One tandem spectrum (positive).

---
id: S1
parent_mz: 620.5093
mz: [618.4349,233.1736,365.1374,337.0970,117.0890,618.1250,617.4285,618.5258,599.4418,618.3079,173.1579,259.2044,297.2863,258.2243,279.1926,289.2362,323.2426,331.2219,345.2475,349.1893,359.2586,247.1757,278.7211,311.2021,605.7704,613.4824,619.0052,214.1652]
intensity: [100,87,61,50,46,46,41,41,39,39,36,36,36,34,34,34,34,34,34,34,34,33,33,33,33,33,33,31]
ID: Best ion formula, uncertain: C34H70NO8+. Another ion of the same compound would help confirm this. Eluted at 9.2 min.

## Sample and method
Sample origin: Homo sapiens
MS platform: maXis
Sample: material: skin swab
Project: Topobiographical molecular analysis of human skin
